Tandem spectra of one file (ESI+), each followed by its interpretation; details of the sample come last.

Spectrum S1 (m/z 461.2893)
93.0703 6 C7H9+
95.0859 11 C7H11+
107.0860 9 C8H11+
109.1016 8 C8H13+
119.0857 10 C9H11+
121.1014 22 C9H13+
133.1015 7 C10H13+
135.1169 10 C10H15+
147.1169 17 C11H15+
159.1168 10 C12H15+
161.1327 11 C12H17+
173.1325 15 C13H17+
175.1482 13 C13H19+
193.1222 10 C12H17O2+
219.1378 11 C14H19O2+
281.2263 28 C21H29+ loss of C6H12O6
309.2211 30 C22H29O+ loss of C5H12O5
327.2317 100
337.2163 12
355.2267 64 C23H31O3+ loss of C4H10O3
373.2373 32 C23H33O4+ loss of C4H8O2
401.2320 7
Which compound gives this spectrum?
Composition C27H41O6+; not identified further. (p = 0.99). It comes off at 600 s.

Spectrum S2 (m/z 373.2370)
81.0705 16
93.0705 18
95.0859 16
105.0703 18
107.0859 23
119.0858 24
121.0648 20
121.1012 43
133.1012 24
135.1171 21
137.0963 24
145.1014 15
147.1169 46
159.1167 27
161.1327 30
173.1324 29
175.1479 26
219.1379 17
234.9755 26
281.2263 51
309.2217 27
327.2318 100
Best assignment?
Losses from the precursor: CH2O2 to 327.2318, CH2O2 + H2O to 309.2217. Small ions: 161.1327 C12H17+, 147.1169 C11H15+, 145.1014 C11H13+, 137.0963 C9H13O+, 135.1171 C10H15+, 133.1012 C10H13+, 121.1012 C9H13+, 121.0648 C8H9O+, 119.0858 C9H11+, 107.0859 C8H11+, 105.0703 C8H9+, 95.0859 C7H11+, 93.0705 C7H9+, 81.0705 C6H9+. It comes off at 601 s.

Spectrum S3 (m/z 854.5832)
71.0862 35 C5H11+
73.0651 5 C4H9O+
85.1017 18 C6H13+
87.0446 26 C4H7O2+
89.0602 100 C4H9O2+
121.0653 10 C8H9O+
131.0703 6 C6H11O3+
133.0861 38 C6H13O3+
135.0805 6 C9H11O+
147.0803 8 C10H11O+
149.0960 6 C10H13O+
177.1122 6 C8H17O4+
217.0363 14
217.0619 5
247.2056 19 C17H27O+
291.2316 15
Identity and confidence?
[M+NH4]+ of C43H80O15; a weak lead is CCCCCCCCCc1ccc(OCCOCCOCCOCCOCCOCCOCCOCCOCCOCCOCCOCCOCCOCCO)cc1 or something close to it. (p = 0.52). It comes off at 611 s.
Ranked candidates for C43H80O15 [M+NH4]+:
  CCCCCCCCCc1ccc(OCCOCCOCCOCCOCCOCCOCCOCCOCCOCCOCCOCCOCCOCCO)cc1 33%
  CCC(C)CCC(CC)c1ccc(OCCOCCOCCOCCOCCOCCOCCOCCOCCOCCOCCOCCOCCOCCO)cc1 6%
  CCCCCCC(C)(C)c1ccc(OCCOCCOCCOCCOCCOCCOCCOCCOCCOCCOCCOCCOCCOCCO)cc1 4%
  other 57%

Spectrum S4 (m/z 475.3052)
59.0497 7 C3H7O+
95.0859 10 C7H11+
107.0858 10 C8H11+
109.1014 7 C8H13+
119.0858 9 C9H11+
121.1014 20 C9H13+
133.1011 7 C10H13+
135.1170 11 C10H15+
145.1008 6 C11H13+
147.1167 14 C11H15+
159.1167 10 C12H15+
161.1327 9 C12H17+
173.1324 12 C13H17+
175.1480 11 C13H19+
193.1223 6 C12H17O2+
219.1384 11 C14H19O2+
281.2273 24 C21H29+ loss of C7H14O6
309.2217 29 C22H29O+ loss of C6H14O5
327.2318 100 C22H31O2+ loss of C6H12O4
337.2162 13
355.2269 59 C23H31O3+ loss of C5H12O3
373.2362 31
What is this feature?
Ion C28H43O6+, likely [M+H]+ of C28H42O6; structure open. Likely class: Prenol lipids. (p = 0.83). It comes off at 611 s.

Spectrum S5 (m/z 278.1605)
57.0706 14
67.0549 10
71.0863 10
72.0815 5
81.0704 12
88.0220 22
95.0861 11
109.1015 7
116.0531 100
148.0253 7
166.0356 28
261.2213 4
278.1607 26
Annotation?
Small ions: 109.1015 C8H13+, 95.0861 C7H11+, 81.0704 C6H9+. Candidate ion formulas, none certain: C13H28NOS2+, score 0.10. It comes off at 611 s.

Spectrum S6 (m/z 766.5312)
57.0706 21 C4H9+
71.0862 40 C5H11+
85.1017 20 C6H13+
87.0446 23 C4H7O2+
89.0602 100 C4H9O2+
121.0650 14 C8H9O+
131.0704 6 C6H11O3+
133.0861 46 C6H13O3+
147.0804 9 C10H11O+
149.0963 7 C10H13O+
163.1119 6 C11H15O+
165.0910 8 C10H13O2+
177.1118 8 C8H17O4+
247.2054 20 C17H27O+
291.2319 18 C19H31O2+
What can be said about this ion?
[M+NH4]+ of C39H72O13; a weak lead is CCCCCCCCCc1ccc(OCCOCCOCCOCCOCCOCCOCCOCCOCCOCCOCCOCCO)cc1 or something close to it. (p = 0.52). It comes off at 613 s.
Ranked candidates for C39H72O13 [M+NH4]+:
  CCCCCCCCCc1ccc(OCCOCCOCCOCCOCCOCCOCCOCCOCCOCCOCCOCCO)cc1 33%
  CCCCCCC(C)(C)c1ccc(OCCOCCOCCOCCOCCOCCOCCOCCOCCOCCOCCOCCO)cc1 4%
  other 63%

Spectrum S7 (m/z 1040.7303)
73.0655 10 C4H9O+
85.1016 12 C6H13+
87.0444 21 C4H7O2+
89.0602 100 C4H9O2+
97.1014 5 C7H13+
117.0915 9 C6H13O2+
133.0860 34 C6H13O3+
177.1119 13 C8H17O4+
420.5174 5
938.6970 6
Identity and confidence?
[M+NH4]+ of C50H102O20; a weak lead is CCCCCCCCCCCCOCCOCCOCCOCCOCCOCCOCCOCCOCCOCCOCCOCCOCCOCCOCCOCCOCCOCCOCCO or something close to it. (p = 0.52). It comes off at 616 s.
Ranked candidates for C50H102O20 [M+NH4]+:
  CCCCCCCCCCCCOCCOCCOCCOCCOCCOCCOCCOCCOCCOCCOCCOCCOCCOCCOCCOCCOCCOCCOCCO 52%
  other 48%

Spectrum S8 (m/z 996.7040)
71.0861 23 C5H11+
73.0654 11 C4H9O+
85.1017 18 C6H13+
87.0446 19 C4H7O2+
89.0602 100 C4H9O2+
117.0913 8 C6H13O2+
133.0861 35 C6H13O3+
177.1120 7 C8H17O4+
217.0007 20
217.0266 6
Which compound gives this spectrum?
Ion C48H102NO19+, likely [M+NH4]+ of C48H98O19; structure open. (p = 0.78). It comes off at 617 s.
Ranked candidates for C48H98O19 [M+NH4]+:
  CCCCCCCCCCCCOCCOCCOCCOCCOCCOCCOCCOCCOCCOCCOCCOCCOCCOCCOCCOCCOCCOCCO 30%
  other 70%

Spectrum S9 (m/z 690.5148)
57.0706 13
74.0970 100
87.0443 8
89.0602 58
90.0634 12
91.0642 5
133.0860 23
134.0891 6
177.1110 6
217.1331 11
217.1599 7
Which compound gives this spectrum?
Small ions: 133.0860 C6H13O3+, 89.0602 C4H9O2+, 87.0443 C4H7O2+, 74.0970 C4H12N+. Commonly read as 133.0860 (polyethylene glycol unit), 89.0602 (polyethylene glycol unit), though other structures fit. It comes off at 617 s.

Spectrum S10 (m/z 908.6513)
71.0862 26 C5H11+
73.0655 13 C4H9O+
85.1017 19 C6H13+
87.0445 17 C4H7O2+
89.0602 100 C4H9O2+
117.0912 8 C6H13O2+
133.0860 33 C6H13O3+
177.1122 9 C8H17O4+
Which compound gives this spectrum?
[M+NH4]+ of C44H90O17; a weak lead is CCCCCCCCCCCCOCCOCCOCCOCCOCCOCCOCCOCCOCCOCCOCCOCCOCCOCCOCCOCCO or something close to it. (p = 0.51). It comes off at 618 s.
Ranked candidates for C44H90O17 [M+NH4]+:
  CCCCCCCCCCCCOCCOCCOCCOCCOCCOCCOCCOCCOCCOCCOCCOCCOCCOCCOCCOCCO 25%
  other 75%

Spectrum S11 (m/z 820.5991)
57.0706 31 C4H9+
71.0862 28 C5H11+
73.0655 11 C4H9O+
85.1017 20 C6H13+
87.0447 12 C4H7O2+
89.0602 100 C4H9O2+
117.0912 8 C6H13O2+
133.0860 31 C6H13O3+
177.1123 8 C8H17O4+
217.9179 7
What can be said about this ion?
Ion C40H86NO15+, likely [M+NH4]+ of C40H82O15; structure open. (p = 0.88). It comes off at 621 s.
Ranked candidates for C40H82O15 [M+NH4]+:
  CCCCCCCCCCCCOCCOCCOCCOCCOCCOCCOCCOCCOCCOCCOCCOCCOCCOCCO 42%
  other 58%

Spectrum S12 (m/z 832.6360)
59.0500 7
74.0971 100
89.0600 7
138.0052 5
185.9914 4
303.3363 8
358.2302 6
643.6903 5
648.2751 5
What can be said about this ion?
Small ions: 89.0600 C4H9O2+, 74.0971 C4H12N+. It comes off at 622 s.

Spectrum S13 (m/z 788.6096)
57.0705 23 C4H9+
74.0971 100
85.1015 9 C6H13+
87.0443 13 C4H7O2+
89.0603 14 C4H9O2+
206.1192 5
303.3224 9
Which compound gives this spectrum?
Tentative composition C40H86NO13+. (p = 0.57). It comes off at 624 s.

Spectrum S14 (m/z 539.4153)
55.0548 6 C4H7+
57.0705 46 C4H9+
59.0497 20 C3H7O+
69.0706 8 C5H9+
71.0861 27 C5H11+
72.8899 4
73.0654 7 C4H9O+
74.0970 100
75.1003 13
80.9484 6
83.0861 7 C6H11+
85.1017 18 C6H13+
87.0444 7 C4H7O2+
89.0602 97 C4H9O2+
97.1013 7 C7H13+
117.0913 7 C6H13O2+
133.0859 33 C6H13O3+
144.0771 6
177.1125 14 C8H17O4+
221.1391 4 C10H21O5+
377.2180 5
What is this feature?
Composition C28H59O9+; not identified further. Likely class: Organooxygen compounds. (p = 0.96). It comes off at 629 s.

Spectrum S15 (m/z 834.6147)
87.0445 14 C4H7O2+
89.0602 100 C4H9O2+
133.0860 44 C6H13O3+
177.1121 9 C8H17O4+
Annotation?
[M+NH4]+ of C41H84O15; a weak lead is CCCCCCCCCCCCCOCCOCCOCCOCCOCCOCCOCCOCCOCCOCCOCCOCCOCCOCCO or something close to it. (p = 0.52). It comes off at 629 s.
Ranked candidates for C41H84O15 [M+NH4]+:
  CCCCCCCCCCCCCOCCOCCOCCOCCOCCOCCOCCOCCOCCOCCOCCOCCOCCOCCO 41%
  CC(C)CCCCCCCCCCOCCOCCOCCOCCOCCOCCOCCOCCOCCOCCOCCOCCOCCOCCO 13%
  other 46%

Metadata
Source given for the study: environmental samples
Mass spectrometer: Q Exactive
Preparation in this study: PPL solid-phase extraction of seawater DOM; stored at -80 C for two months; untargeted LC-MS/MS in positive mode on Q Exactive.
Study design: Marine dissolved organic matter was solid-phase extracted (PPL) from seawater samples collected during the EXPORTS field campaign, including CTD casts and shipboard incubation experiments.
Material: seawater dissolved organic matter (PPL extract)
Method: LC-MS/MS positive mode, Q Exactive
Setting: shipboard incubation experiment
Dataset: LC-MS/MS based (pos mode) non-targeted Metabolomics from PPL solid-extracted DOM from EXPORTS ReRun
Keywords: dom, EXPORTS, Marine Metabolomics
Repository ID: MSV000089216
